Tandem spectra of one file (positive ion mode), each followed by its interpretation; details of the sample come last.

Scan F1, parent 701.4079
184.073:5[C9H12O4+•] 211.131:4[C12H19O3+] 239.162:2 315.104:20 316.108:3 333.117:3[C14H21O9+] 357.186:2[C16H30NaO7+] 409.292:24 410.297:5 411.300:1 503.247:9 504.250:3 531.278:2 555.351:9 556.355:3 701.409:100[C34H62NaO13+ precursor]
Annotation?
Tentatively CCCCCCCCCC(CC(=O)O)OC(=O)CC(CCCCCCC)OC1OC(C)C(O)C(O)C1OC1OC(C)C(O)C(O)C1O or a related isomer (C34H62O13, [M+Na]+). Likely class: Fatty Acyls. (p = 0.52). Eluted at 445 s.
Ranked candidates for C34H62O13 [M+Na]+: CCCCCCCCCC(CC(=O)O)OC(=O)CC(CCCCCCC)OC1OC(C)C(O)C(O)C1OC1OC(C)C(O)C(O)C1O, p=38% | other, p=62%

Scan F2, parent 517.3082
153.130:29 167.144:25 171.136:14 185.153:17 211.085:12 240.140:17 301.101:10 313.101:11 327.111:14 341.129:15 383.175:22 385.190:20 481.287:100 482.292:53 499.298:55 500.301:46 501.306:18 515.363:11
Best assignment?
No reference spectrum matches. No formula scored well. Neutral losses: H2O to 499.298, 2 H2O to 481.287. Eluted at 452 s.

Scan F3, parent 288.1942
83.086:2[C6H11+] 131.076:2 133.055:1 146.056:2 147.066:5 158.060:2[C10H8NO+] 159.070:2 175.012:2 175.062:26[C10H9NO2+•] 176.066:6 186.057:3 187.059:2 188.069:5[C11H10NO2+] 189.077:2 201.074:1 204.101:1[C12H14NO2+ (loss of C6H12)] 286.177:2 288.195:100[C18H26NO2+ precursor]
What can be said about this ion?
The ion is C18H26NO2+. This scan alone may not settle the call. (p = 0.96). Eluted at 477 s.

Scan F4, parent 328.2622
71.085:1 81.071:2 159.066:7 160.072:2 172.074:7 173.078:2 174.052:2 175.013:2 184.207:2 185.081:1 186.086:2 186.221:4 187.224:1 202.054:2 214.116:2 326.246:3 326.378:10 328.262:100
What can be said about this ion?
Tentative composition C22H34NO+. Eluted at 487 s.

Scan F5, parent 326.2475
77.004:2 95.078:2 121.013:3 144.066:2 159.068:27[C10H9NO+•] 160.074:3 161.068:2 172.043:2 172.075:21[C11H10NO+] 173.081:7 175.020:2 184.075:2[C12H10NO+] 185.081:2 185.212:2 186.089:2 186.221:24 187.227:2 326.247:100[C22H32NO+ precursor]
Annotation?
Ion C22H32NO+, likely [M+H]+ of C22H31NO; structure open. (p = 0.80). Eluted at 450 s.
Ranked candidates for C22H31NO [M+H]+: 2-[(E)-tridec-4-enyl]-1H-quinolin-4-one, CCCCCCCCC=CCCCc1cc(=O)c2ccccc2[nH]1, p=5% | 3-[(E)-dodec-1-enyl]-2-methyl-1H-quinolin-4-one, CCCCCCCCCCC=Cc1c(C)[nH]c2ccccc2c1=O, p=4% | 2-[(Z)-dodec-5-enyl]-1-methylquinolin-4-one, CCCCCCC=CCCCCc1cc(=O)c2ccccc2n1C, p=3% | other, p=88%

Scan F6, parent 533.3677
83.086:12[C6H11+] 97.065:7[C6H9O+] 107.086:7[C8H11+] 111.080:11[C7H11O+] 111.117:7[C8H15+] 135.116:33[C10H15+] 153.127:100[C10H17O+] 154.132:14 163.147:53[C12H19+] 164.150:8 171.138:69[C10H19O2+] 172.141:10 181.158:83[C12H21O+] 182.161:8 189.148:9[C10H21O3+] 199.169:58[C12H23O2+] 200.173:13 363.170:11
Which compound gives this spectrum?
Tentatively CCCCCCCCCC(CC(=O)OC(CCCCCCC)CC(=O)O)OC1OC(C)C(O)C(O)C1O or a related isomer (C28H52O9, [M+H]+). Likely class: Fatty Acyls. (p = 0.53). Eluted at 482 s.
Ranked candidates for C28H52O9 [M+H]+: CCCCCCCCCC(CC(=O)OC(CCCCCCC)CC(=O)O)OC1OC(C)C(O)C(O)C1O, p=26% | CCCCCCCCCC(CC(=O)O)OC(=O)CC(CCCCCCC)OC1OC(C)C(O)C(O)C1O, p=18% | other, p=56%

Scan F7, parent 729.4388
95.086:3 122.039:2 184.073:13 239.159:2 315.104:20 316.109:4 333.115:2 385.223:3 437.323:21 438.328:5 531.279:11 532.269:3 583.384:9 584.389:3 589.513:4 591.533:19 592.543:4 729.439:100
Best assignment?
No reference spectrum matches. No formula scored well. Neutral losses: C6H10O4 to 583.384. Eluted at 489 s.

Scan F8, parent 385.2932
81.070:17[C6H9+] 93.069:12[C7H9+] 95.085:37[C7H11+] 97.065:11[C6H9O+] 109.103:7 111.080:7[C7H11O+] 111.117:13[C8H15+] 119.085:11[C9H11+] 121.100:7[C9H13+] 133.100:11[C10H13+] 135.117:67[C10H15+] 137.132:100[C10H17+] 138.135:7 153.126:96[C10H17O+] 154.132:8 161.131:70[C12H17+] 171.137:22[C10H19O2+] 179.142:44[C12H19O+]
What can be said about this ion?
Tentative composition C22H41O5+. (p = 0.72). Eluted at 427 s.

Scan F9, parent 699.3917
184.072:4[C9H12O4+•] 211.130:6[C10H20NaO3+] 315.104:19[C12H20NaO8+] 316.107:2 317.108:1 333.115:2 357.190:2[C18H29O7+] 407.276:24 408.281:8 409.282:2 503.245:9 504.252:2 529.270:1 553.334:9 554.339:4 699.393:100[C34H60NaO13+ precursor]
Annotation?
Ion C34H60NaO13+, likely [M+Na]+ of C34H60O13; structure open. (p = 0.98). Eluted at 427 s.
Ranked candidates for C34H60O13 [M+Na]+: CCCCCCCC=CC(CC(=O)O)OC(=O)CC(CCCCCCC)OC1OC(C)C(O)C(O)C1OC1OC(C)C(O)C(O)C1O (in silico), p=12% | other, p=88%

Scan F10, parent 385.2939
81.069:33[C6H9+] 91.053:10 93.069:10[C7H9+] 95.086:27[C7H11+] 97.065:13[C6H9O+] 111.083:11 111.117:13[C8H15+] 119.084:16 133.101:14[C10H13+] 135.116:71[C10H15+] 136.122:9 137.132:81[C10H17+] 138.137:10 153.127:100[C10H17O+] 155.144:11 161.132:64[C12H17+] 171.138:30[C10H19O2+] 179.143:23[C12H19O+]
What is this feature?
Tentative composition C22H41O5+. (p = 0.72). Eluted at 459 s.

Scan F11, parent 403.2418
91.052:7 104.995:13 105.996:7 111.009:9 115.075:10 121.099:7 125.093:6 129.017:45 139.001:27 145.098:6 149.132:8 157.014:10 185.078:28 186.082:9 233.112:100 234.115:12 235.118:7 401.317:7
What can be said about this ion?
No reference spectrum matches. No formula scored well. Fragments with one fitting formula: 149.132 C11H17+, 115.075 C6H11O2+. Eluted at 469 s.

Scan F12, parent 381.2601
95.085:2[C7H11+] 121.107:4 123.041:4[C5H8NaO2+] 125.000:2 128.039:3 137.129:2 144.068:2 153.127:2[C10H17O+] 193.120:2[C10H18NaO2+] 211.130:24[C10H20NaO3+] 225.162:2[C17H21+] 253.106:3 288.080:2 381.261:100[C20H38NaO5+ precursor]
Which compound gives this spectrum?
Tentative composition C20H38NaO5+. This scan alone may not settle the call. (p = 0.73). Eluted at 463 s.

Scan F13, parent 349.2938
57.070:8[C4H9+] 71.087:15 85.102:24 87.048:8 89.059:100 90.066:7 100.076:85 101.077:6 107.068:6 133.086:44 177.111:7 195.126:9 210.077:9 213.158:6 232.117:5 235.149:5 238.144:7 261.044:6
Annotation?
Tentative composition C19H41O5+. (p = 0.56). Eluted at 426 s.
Ranked candidates for C19H40O5 [M+H]+: 2-[2-[2-(2-undecoxyethoxy)ethoxy]ethoxy]ethanol, CCCCCCCCCCCOCCOCCOCCOCCO, p=15% | other, p=85%

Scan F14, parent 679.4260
85.029:30[C4H5O2+] 111.044:25[C6H7O2+] 129.054:59[C6H9O3+] 135.116:17[C10H15+] 147.065:72[C6H11O4+] 153.053:27[C8H9O3+] 153.127:68[C10H17O+] 163.147:28[C12H19+] 171.064:22[C8H11O4+] 171.137:73[C10H19O2+] 181.158:73[C12H21O+] 199.168:85[C12H23O2+] 201.075:17[C9H13O5+] 239.090:62[C12H15O5+] 257.101:40[C12H17O6+] 275.111:50[C12H19O7+] 293.122:100[C12H21O8+] 294.126:15
Best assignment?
Tentatively CCCCCCCCCC(CC(=O)OC(CCCCCCC)CC(=O)O)OC1OC(C)C(O)C(O)C1OC1OC(C)C(O)C(O)C1O or a related isomer (C34H62O13, [M+H]+). Likely class: Fatty Acyls. (p = 0.52). Eluted at 444 s.
Ranked candidates for C34H62O13 [M+H]+: CCCCCCCCCC(CC(=O)OC(CCCCCCC)CC(=O)O)OC1OC(C)C(O)C(O)C1OC1OC(C)C(O)C(O)C1O, p=18% | CCCCCCCCCC(CC(=O)O)OC(=O)CC(CCCCCCC)OC1OC(C)C(O)C(O)C1OC1OC(C)C(O)C(O)C1O, p=14% | other, p=68%

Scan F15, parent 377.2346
77.007:8 87.045:22[C4H7O2+] 91.021:10[C3H7OS+] 104.999:41[C3H5O2S+] 106.993:7 117.017:5[C4H5O4+] 119.016:100[C4H7O2S+] 121.010:6[C7H5S+] 123.078:5 137.027:11[C4H9O3S+] 173.021:5 194.105:6 210.075:6 261.174:6 262.177:6 285.164:5 322.336:6 336.123:6
Best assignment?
Ion C19H37O5S+, likely [M+H]+ of C19H36O5S; structure open. (p = 0.87). Eluted at 456 s.

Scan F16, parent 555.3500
169.045:5 187.058:4[C6H12NaO5+] 211.129:18[C10H20NaO3+] 212.133:4 239.161:7[C12H24NaO3+] 240.167:2 260.167:3 357.189:18 358.191:6 385.220:8 386.221:2 409.292:28[C22H42NaO5+] 410.297:7 537.357:1 555.350:100[C28H52NaO9+ precursor]
Annotation?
Tentatively CCCCCCCCCC(CC(=O)O)OC(=O)CC(CCCCCCC)OC1OC(C)C(O)C(O)C1O or a related isomer (C28H52O9, [M+Na]+). Likely class: Fatty Acyls. (p = 0.52). Eluted at 479 s.
Ranked candidates for C28H52O9 [M+Na]+: CCCCCCCCCC(CC(=O)O)OC(=O)CC(CCCCCCC)OC1OC(C)C(O)C(O)C1O, p=40% | CCCCCCCCCC(CC(=O)OC(CCCCCCC)CC(=O)O)OC1OC(C)C(O)C(O)C1O, p=15% | other, p=45%

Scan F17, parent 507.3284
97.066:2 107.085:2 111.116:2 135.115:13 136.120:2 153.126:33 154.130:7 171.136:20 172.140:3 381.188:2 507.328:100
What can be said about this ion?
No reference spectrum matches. No formula scored well. Fragments with one fitting formula: 135.115 C10H15+, 111.116 C8H15+, 107.085 C8H11+. Eluted at 435 s.

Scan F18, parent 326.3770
184.205:2[C12H26N+] 186.220:23[C12H28N+] 187.223:2 326.377:100[C22H48N+ precursor]
Annotation?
Likely Didecyl-dimethylammonium, CCCCCCCCCC[N+](C)(C)CCCCCCCCCC or a close isomer (C22H48N, [M]+). Likely class: Organonitrogen compounds. (p = 0.81). Eluted at 435 s.
Ranked candidates for C22H48N [M]+: Didecyl-dimethylammonium, CCCCCCCCCC[N+](C)(C)CCCCCCCCCC, p=81% | other, p=19%

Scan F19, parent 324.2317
144.067:9 159.068:45[C10H9NO+•] 160.077:13 172.075:64[C11H10NO+] 173.084:11[C11H11NO+•] 183.068:6[C12H9NO+•] 184.075:13[C12H10NO+] 184.206:7 185.081:15 186.091:17[C12H12NO+] 186.221:54 198.090:17[C13H12NO+] 199.095:18 200.103:6 212.104:5 214.125:5 224.108:5 324.232:100[C22H30NO+ precursor]
Annotation?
Tentative composition C22H30NO+. (p = 0.67). Eluted at 447 s.

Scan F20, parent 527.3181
89.059:4[C4H9O2+] 121.064:2[C8H9O+] 133.087:1 169.047:4[C6H10NaO4+] 187.057:5[C6H12NaO5+] 211.086:2 211.129:29[C10H20NaO3+] 212.132:3 247.206:3 291.231:2[C19H31O2+] 357.187:24[C16H30NaO7+] 358.191:4 381.260:28[C20H38NaO5+] 382.264:7 527.319:100[C26H48NaO9+ precursor]
Which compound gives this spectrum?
Likely Rha-C10-C10, CCCCCCCC(CC(=O)O)OC(=O)CC(CCCCCCC)OC1OC(C)C(O)C(O)C1O or a close isomer (C26H48O9, [M+Na]+). Likely class: Fatty Acyls. (p = 0.80). Eluted at 432 s.
Ranked candidates for C26H48O9 [M+Na]+: Rha-C10-C10, CCCCCCCC(CC(=O)O)OC(=O)CC(CCCCCCC)OC1OC(C)C(O)C(O)C1O, p=80% | other, p=20%

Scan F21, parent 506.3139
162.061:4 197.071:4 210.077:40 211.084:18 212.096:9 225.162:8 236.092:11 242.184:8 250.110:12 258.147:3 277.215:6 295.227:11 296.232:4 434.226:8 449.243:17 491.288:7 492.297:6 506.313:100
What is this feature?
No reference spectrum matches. No formula scored well. Eluted at 488 s.

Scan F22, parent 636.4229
109.101:6[C8H13+] 239.238:7 264.269:11 282.279:5[C18H36NO+] 306.145:4[C13H25NO5P+] 380.183:12[C16H31NO7P+] 495.404:100[C30H55O5+] 496.408:24 497.413:9 618.411:4[C32H61NO8P+ (loss of H2O)]
What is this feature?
Tentatively the lipid PE 27:1;O (C32H62NO9P, [M+H]+). (p = 0.70). Eluted at 490 s.

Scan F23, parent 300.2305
159.067:12[C10H9NO+•] 160.072:2 172.074:7[C11H10NO+] 173.081:2 184.075:2 185.081:3 186.088:2 187.092:1 298.215:4 300.231:100[C20H30NO+ precursor]
Identity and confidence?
Tentatively 2-Undecyl-4(1H)-quinolinone, CCCCCCCCCCCc1cc(=O)c2ccccc2[nH]1 or a related isomer (C20H29NO, [M+H]+). Likely class: Quinolines and derivatives. (p = 0.68). Eluted at 428 s.
Ranked candidates for C20H29NO [M+H]+: 2-Undecyl-4(1H)-quinolinone, CCCCCCCCCCCc1cc(=O)c2ccccc2[nH]1, p=68% | other, p=32%

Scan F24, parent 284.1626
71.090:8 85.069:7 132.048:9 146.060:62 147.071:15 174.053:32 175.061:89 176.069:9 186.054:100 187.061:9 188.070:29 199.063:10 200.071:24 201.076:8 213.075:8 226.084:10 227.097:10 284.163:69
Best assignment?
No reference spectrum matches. Candidate ion formulas, none certain: C18H22NO2+ (55% of fragment height). If right, neutral C18H21NO2, [M+H]+. Assuming C18H22NO2+: fragment formulas: 226.084 C14H12NO2+, 200.071 C12H10NO2+, 188.070 C11H10NO2+, 186.054 C11H8NO2+, 176.069 C10H10NO2+, 146.060 C9H8NO+. Eluted at 448 s.

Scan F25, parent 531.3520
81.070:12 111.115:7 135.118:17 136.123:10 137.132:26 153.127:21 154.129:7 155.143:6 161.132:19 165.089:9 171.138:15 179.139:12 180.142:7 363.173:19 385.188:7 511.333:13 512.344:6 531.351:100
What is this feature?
Tentative composition C28H51O9+. Eluted at 464 s.

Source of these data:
Sample origin: Pseudomonas aeruginosa
MS platform: impact
Preparation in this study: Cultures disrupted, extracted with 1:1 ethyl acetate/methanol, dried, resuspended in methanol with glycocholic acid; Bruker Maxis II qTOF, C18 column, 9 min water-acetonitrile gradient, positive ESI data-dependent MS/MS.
Porcine gastric mucin % w/v: 1
Time: 72 h
Medium: Cordwell artificial sputum medium
Setting: static 24-well plate, 37 C
Strain: PAO1
Study: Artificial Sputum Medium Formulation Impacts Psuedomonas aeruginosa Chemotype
Keywords: artificial sputum medium, ASM, Biofilm
